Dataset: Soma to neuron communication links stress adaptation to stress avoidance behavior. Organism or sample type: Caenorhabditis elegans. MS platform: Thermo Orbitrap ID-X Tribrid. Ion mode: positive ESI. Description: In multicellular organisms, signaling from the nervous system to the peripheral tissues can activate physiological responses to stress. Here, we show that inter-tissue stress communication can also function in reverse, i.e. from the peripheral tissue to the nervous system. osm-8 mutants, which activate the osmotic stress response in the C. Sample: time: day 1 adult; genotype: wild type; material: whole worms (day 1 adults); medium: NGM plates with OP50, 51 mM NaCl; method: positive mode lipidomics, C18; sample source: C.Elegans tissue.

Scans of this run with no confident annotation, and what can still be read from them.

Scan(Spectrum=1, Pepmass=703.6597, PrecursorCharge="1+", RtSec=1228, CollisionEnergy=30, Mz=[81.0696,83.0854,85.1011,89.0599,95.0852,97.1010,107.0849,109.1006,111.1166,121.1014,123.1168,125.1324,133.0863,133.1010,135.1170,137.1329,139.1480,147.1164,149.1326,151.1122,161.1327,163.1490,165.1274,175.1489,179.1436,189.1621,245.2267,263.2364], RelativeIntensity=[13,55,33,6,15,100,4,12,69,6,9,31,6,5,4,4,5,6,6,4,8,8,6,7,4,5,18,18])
Ion formula probably C46H87O4+.
Peak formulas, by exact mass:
  263.2364 C18H31O+
  245.2267 C18H29+
  179.1436 C12H19O+
  165.1274 C11H17O+
  161.1327 C12H17+
  149.1326 C11H17+
  147.1164 C11H15+
  139.1480 C10H19+
  137.1329 C10H17+
  133.1010 C10H13+
  125.1324 C9H17+
  123.1168 C9H15+
  121.1014 C9H13+
  111.1166 C8H15+
  109.1006 C8H13+
  107.0849 C8H11+
  97.1010 C7H13+
  95.0852 C7H11+
  85.1011 C6H13+
  83.0854 C6H11+
  81.0696 C6H9+

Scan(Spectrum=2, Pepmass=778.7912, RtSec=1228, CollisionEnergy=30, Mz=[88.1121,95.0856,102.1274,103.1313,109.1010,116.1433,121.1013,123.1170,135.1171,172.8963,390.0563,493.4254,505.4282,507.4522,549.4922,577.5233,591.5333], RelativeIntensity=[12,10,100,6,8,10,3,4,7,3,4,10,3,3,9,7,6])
By mass alone: 116.1433 C7H18N+, 109.1010 C8H13+, 102.1274 C6H16N+, 95.0856 C7H11+, 88.1121 C5H14N+. The spectrum may be mixed.

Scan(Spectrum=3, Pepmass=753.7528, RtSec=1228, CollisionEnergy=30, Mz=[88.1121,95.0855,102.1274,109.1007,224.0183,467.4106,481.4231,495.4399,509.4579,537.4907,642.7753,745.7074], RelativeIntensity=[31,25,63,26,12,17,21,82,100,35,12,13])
Ion formula probably C48H98NO4+. What was isolated is the M+1 isotope of that ion.

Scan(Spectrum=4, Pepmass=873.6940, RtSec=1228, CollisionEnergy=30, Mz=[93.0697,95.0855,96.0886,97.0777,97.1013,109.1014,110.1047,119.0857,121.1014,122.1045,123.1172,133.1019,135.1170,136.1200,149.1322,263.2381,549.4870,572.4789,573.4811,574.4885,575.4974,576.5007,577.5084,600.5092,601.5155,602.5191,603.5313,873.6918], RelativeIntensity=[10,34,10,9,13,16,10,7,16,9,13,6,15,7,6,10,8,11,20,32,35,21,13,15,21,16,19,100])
Ion formula probably C55H94NaO6+. Another ion of the same compound would help confirm this. The spectrum may be mixed.

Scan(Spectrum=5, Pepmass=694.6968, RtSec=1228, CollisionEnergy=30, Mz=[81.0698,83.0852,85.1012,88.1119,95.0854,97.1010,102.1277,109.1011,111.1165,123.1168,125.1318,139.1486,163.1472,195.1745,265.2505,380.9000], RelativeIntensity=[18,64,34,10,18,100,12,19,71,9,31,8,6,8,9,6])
Tentative formulas, best first: C47H88N3+ 0.40. By mass alone: 125.1318 C9H17+, 123.1168 C9H15+, 111.1165 C8H15+, 109.1011 C8H13+, 102.1277 C6H16N+, 97.1010 C7H13+, 95.0854 C7H11+, 88.1119 C5H14N+, 85.1012 C6H13+, 83.0852 C6H11+, 81.0698 C6H9+. The spectrum may be mixed.

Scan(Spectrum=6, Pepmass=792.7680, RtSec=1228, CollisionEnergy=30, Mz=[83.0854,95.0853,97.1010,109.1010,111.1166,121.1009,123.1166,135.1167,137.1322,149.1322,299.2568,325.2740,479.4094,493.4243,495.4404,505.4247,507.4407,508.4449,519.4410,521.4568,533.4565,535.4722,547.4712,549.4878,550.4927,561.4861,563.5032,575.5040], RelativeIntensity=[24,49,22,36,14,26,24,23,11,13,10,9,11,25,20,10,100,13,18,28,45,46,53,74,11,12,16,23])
By mass alone: 149.1322 C11H17+, 137.1322 C10H17+, 135.1167 C10H15+, 123.1166 C9H15+, 121.1009 C9H13+, 111.1166 C8H15+, 109.1010 C8H13+, 97.1010 C7H13+, 95.0853 C7H11+, 83.0854 C6H11+. The spectrum may be mixed.

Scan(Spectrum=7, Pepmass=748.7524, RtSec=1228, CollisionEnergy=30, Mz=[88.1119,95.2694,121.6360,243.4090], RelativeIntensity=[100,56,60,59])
Ion formula probably C49H98NO3+. A better scan would help confirm this. Some main peaks are unassigned, so the spectrum may be mixed. The spectrum may be mixed.

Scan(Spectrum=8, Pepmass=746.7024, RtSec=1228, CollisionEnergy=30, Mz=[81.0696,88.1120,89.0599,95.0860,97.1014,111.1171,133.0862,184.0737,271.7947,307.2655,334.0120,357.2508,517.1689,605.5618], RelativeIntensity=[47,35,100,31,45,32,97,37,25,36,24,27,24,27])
By mass alone: 133.0862 C6H13O3+, 97.1014 C7H13+, 89.0599 C4H9O2+, 88.1120 C5H14N+, 81.0696 C6H9+. Often a marker: 133.0862 (polyethylene glycol unit), 89.0599 (polyethylene glycol unit); isomers are possible.

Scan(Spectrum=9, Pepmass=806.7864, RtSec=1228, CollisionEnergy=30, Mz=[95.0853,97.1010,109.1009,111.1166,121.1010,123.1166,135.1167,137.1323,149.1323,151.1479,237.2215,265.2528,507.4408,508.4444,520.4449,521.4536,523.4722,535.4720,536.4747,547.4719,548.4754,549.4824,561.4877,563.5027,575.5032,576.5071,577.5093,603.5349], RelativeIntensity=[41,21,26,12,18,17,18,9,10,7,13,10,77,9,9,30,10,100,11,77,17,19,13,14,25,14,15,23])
By mass alone: 151.1479 C11H19+, 149.1323 C11H17+, 137.1323 C10H17+, 135.1167 C10H15+, 123.1166 C9H15+, 121.1010 C9H13+, 111.1166 C8H15+, 109.1009 C8H13+, 97.1010 C7H13+, 95.0853 C7H11+. The spectrum may be mixed.

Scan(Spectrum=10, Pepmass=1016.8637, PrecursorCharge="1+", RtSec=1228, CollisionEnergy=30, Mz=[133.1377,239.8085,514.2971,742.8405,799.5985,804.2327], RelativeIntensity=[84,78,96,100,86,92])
Ion formula probably C66H114NO6+. A better scan would help confirm this. Some main peaks are unassigned, so the spectrum may be mixed.

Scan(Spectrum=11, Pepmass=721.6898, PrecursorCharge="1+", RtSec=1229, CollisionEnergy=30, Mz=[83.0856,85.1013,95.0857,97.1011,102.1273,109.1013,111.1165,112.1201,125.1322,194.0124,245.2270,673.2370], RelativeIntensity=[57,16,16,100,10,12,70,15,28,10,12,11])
The ion is C46H90NO4+. What was isolated is the M+1 isotope of that ion.

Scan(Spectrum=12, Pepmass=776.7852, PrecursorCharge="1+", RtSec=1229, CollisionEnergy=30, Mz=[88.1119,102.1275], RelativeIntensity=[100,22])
Ion formula probably C51H102NO3+.
Peak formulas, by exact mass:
  102.1275 C6H16N+
  88.1119 C5H14N+

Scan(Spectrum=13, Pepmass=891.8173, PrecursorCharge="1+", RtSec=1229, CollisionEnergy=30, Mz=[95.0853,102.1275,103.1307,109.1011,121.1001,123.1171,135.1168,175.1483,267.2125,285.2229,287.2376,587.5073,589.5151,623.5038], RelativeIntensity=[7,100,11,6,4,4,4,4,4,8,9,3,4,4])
Ion formula probably C56H108NO6+. What was isolated is the M+1 isotope of that ion.

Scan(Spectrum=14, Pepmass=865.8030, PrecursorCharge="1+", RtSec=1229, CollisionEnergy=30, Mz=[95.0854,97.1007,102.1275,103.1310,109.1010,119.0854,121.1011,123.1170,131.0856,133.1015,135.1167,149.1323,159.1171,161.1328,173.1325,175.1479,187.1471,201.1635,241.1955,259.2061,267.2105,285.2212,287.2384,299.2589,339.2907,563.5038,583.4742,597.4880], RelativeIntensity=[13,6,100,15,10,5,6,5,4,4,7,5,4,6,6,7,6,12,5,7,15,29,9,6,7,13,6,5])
Ion formula probably C54H106NO6+. What was isolated is the M+1 isotope of that ion.

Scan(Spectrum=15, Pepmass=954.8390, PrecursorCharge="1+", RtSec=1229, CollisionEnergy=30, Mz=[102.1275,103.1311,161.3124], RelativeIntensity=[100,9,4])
Ion formula probably C61H110NO6+. What was isolated is the M+2 isotope of that ion.

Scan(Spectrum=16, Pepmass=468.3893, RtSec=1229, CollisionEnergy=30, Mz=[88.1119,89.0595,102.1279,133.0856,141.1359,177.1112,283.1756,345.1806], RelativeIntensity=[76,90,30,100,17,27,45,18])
Ion formula probably C24H54NO7+. Likely class: Organooxygen compounds.
Peak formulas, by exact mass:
  283.1756 C12H27O7+ (C12H27N lost)

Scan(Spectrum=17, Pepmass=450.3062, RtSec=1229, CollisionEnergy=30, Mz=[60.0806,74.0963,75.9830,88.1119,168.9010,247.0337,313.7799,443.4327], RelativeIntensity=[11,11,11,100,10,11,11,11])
Ion formula probably C22H44NO8+. Another ion of the same compound would help confirm this.
Peak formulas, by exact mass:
  88.1119 C5H14N+
  74.0963 C4H12N+
  60.0806 C3H10N+

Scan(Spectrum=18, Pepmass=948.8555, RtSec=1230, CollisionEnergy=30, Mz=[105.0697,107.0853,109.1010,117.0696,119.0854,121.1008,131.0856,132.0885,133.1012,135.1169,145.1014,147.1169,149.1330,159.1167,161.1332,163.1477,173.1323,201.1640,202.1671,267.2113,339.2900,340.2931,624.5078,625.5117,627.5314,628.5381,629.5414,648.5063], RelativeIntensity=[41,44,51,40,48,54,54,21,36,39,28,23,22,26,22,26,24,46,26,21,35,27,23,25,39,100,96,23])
By mass alone: 173.1323 C13H17+, 163.1477 C12H19+, 159.1167 C12H15+, 147.1169 C11H15+, 135.1169 C10H15+, 133.1012 C10H13+, 131.0856 C10H11+, 121.1008 C9H13+, 119.0854 C9H11+, 117.0696 C9H9+, 109.1010 C8H13+, 107.0853 C8H11+, 105.0697 C8H9+. The spectrum may be mixed.

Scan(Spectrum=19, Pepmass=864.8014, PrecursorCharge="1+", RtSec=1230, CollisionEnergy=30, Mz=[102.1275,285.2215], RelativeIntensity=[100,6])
Ion formula probably C54H106NO6+.
Peak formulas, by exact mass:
  285.2215 C20H29O+
